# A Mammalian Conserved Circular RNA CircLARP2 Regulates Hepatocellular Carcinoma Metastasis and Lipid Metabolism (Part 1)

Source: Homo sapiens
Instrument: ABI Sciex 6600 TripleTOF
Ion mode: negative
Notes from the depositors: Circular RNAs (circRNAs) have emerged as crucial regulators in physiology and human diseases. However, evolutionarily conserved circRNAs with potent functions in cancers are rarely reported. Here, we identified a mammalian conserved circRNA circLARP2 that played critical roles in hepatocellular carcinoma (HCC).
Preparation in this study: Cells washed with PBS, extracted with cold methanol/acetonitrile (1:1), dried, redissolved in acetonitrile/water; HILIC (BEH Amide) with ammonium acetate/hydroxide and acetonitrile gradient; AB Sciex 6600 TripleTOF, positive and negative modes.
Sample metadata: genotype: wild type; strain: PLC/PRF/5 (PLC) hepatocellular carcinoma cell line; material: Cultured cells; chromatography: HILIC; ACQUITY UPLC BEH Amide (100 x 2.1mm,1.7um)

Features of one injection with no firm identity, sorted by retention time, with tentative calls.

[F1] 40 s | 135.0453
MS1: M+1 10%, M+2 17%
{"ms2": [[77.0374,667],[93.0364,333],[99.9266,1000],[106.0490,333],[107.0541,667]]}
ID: Likely formula C8H8O2 ([M-H]-, ion C8H7O2-). Some main peaks are unassigned, so the spectrum may be mixed.

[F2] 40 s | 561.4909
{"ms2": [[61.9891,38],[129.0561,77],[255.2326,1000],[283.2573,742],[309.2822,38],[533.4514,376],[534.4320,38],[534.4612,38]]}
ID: Tentative composition C36H65O4-. This scan alone may not settle the call.

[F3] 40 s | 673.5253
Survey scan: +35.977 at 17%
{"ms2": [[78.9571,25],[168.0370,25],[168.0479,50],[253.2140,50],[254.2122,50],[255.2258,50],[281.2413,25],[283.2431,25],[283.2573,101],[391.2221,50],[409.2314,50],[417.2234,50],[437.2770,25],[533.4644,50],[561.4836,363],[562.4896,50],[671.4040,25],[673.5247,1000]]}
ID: Tentative composition C37H74N2O6P-. This scan alone may not settle the call.

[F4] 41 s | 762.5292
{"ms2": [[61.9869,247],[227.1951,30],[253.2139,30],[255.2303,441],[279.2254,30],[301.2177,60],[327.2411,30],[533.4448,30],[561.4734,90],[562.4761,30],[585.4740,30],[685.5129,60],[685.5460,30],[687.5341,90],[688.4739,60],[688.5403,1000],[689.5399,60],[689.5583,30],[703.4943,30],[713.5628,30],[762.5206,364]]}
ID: Tentative composition C40H77NO10P-. Another ion of the same compound would help confirm this.
Peak assignments: 301.2177: C20H29O2-; 561.4734: C32H65O7-; 687.5341: C39H76O7P- (CHNO3 lost); 762.5206: precursor

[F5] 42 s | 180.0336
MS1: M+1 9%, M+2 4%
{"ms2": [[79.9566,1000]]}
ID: Likely formula C5H11NO4S ([M-H]-, ion C5H10NO4S-). This scan alone may not settle the call.
Ranked candidates for C5H11NO4S [M-H]-: 0.13 Acamprosate, CC(=O)NCCCS(=O)(=O)O; 0.12 CC(C)C(N)C(=O)S(=O)(=O)O (in silico); 0.06 diethylamino(oxo)methanesulfonic acid, CCN(CC)C(=O)S(=O)(=O)O; 0.69 something else

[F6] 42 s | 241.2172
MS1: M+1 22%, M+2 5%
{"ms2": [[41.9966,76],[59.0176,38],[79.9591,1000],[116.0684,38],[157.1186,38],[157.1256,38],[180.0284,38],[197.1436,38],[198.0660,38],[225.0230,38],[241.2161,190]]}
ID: Tentative composition C15H29O2-. This scan alone may not settle the call. Some main peaks are unassigned, so the spectrum may be mixed.

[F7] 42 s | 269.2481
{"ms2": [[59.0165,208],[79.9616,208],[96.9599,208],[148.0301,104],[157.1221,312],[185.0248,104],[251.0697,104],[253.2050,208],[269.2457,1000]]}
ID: Tentative composition C17H33O2-.

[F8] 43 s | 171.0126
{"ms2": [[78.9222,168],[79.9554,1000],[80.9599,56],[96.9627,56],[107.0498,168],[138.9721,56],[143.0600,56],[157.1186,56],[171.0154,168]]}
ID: Composition C7H7O3S-; not identified further. This scan alone may not settle the call. Some main peaks are unassigned, so the spectrum may be mixed. The spectrum may be mixed.

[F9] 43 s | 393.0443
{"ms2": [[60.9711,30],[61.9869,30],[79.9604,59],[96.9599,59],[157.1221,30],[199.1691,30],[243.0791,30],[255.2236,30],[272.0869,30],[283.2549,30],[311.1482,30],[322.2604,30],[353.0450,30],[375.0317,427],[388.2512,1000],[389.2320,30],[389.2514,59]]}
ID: Tentative composition C19H14NaO6S-. Another ion of the same compound would help confirm this. Some main peaks are unassigned, so the spectrum may be mixed.

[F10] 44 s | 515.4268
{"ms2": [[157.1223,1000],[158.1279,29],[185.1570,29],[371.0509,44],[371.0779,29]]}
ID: Tentative composition C30H59O6-. This scan alone may not settle the call.
Peak assignments: 157.1223: C9H17O2-

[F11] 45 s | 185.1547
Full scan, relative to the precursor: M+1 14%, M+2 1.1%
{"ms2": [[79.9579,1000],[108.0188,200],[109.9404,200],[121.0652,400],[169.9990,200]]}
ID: Tentative composition C11H21O2-. Some main peaks are unassigned, so the spectrum may be mixed.

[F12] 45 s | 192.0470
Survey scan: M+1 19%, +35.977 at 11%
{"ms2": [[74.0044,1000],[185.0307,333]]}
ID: Likely formula C10H11NOS ([M-H]-, ion C10H10NOS-). Class: Benzene and substituted derivatives. This scan alone may not settle the call.
Ranked candidates for C10H11NOS [M-H]-: 0.18 N-ethanethioyl-2-phenylacetamide, CC(=S)NC(=O)Cc1ccccc1; 0.09 O=C(Cc1ccccc1)NC=CS (in silico); 0.73 something else

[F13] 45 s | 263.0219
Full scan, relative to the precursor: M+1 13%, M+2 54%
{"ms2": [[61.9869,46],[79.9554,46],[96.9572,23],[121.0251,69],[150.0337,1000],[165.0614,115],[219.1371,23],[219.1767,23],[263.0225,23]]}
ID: Composition C9H11O7S-; not identified further. This scan alone may not settle the call.

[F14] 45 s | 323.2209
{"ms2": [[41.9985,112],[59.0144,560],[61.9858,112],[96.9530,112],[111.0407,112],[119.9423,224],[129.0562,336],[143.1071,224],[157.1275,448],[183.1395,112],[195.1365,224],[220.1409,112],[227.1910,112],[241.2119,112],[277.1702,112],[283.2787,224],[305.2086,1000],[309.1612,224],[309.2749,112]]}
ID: Tentative composition C19H31O4-. This scan alone may not settle the call. The spectrum may be mixed.

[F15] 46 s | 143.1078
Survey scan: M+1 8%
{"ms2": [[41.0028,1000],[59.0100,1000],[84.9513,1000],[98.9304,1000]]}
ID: Likely formula C8H16O2 ([M-H]-, ion C8H15O2-). Some main peaks are unassigned, so the spectrum may be mixed.

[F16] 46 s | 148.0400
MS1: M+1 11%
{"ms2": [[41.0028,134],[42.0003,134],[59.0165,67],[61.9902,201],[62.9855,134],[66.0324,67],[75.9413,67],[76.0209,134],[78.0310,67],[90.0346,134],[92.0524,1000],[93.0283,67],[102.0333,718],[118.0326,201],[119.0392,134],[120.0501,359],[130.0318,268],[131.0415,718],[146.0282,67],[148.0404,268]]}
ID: Composition C8H6NO2-; not identified further. Some main peaks are unassigned, so the spectrum may be mixed.

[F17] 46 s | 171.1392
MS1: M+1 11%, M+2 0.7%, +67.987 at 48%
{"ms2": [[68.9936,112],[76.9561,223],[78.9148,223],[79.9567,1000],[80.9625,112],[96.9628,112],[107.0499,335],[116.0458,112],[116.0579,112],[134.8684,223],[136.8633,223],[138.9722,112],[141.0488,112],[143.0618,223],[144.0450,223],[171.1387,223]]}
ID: Tentative composition C10H19O2-. This scan alone may not settle the call. Some main peaks are unassigned, so the spectrum may be mixed.

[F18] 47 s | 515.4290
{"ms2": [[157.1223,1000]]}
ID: Tentative composition C30H59O6-. This scan alone may not settle the call.
Peak assignments: 157.1223: C9H17O2-

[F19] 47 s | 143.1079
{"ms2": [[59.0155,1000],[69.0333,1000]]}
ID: Composition C8H15O2-; not identified further. This scan alone may not settle the call.
Ranked candidates for C8H16O2 [M-H]-: 0.26 Heptyl formate, CCCCCCCOC=O; 0.74 something else
Peak assignments: 69.0333: C4H5O- (C4H10O lost)

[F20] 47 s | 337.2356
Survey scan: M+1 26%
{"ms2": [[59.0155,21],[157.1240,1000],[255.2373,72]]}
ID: Tentative composition C18H34NaO4-. Another ion of the same compound would help confirm this.
Peak assignments: 157.1240: C9H17O2-

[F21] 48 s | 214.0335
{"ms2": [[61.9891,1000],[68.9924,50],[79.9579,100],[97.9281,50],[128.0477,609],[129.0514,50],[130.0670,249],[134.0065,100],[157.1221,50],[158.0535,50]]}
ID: Ranked ion formulas (unconfirmed): C8H8NO6- (44% of fragment height). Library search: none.

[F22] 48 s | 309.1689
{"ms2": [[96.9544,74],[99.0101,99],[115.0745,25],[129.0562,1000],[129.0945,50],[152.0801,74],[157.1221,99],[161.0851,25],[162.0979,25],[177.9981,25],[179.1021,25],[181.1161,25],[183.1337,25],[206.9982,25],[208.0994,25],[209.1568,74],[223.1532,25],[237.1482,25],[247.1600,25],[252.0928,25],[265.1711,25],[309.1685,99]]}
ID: Tentative composition C17H25O5-. This spectrum alone may not be enough to confirm it.
Peak assignments: 99.0101: C4H3O3-; 129.0562: C6H9O3-; 157.1221: C9H17O2-; 309.1685: precursor
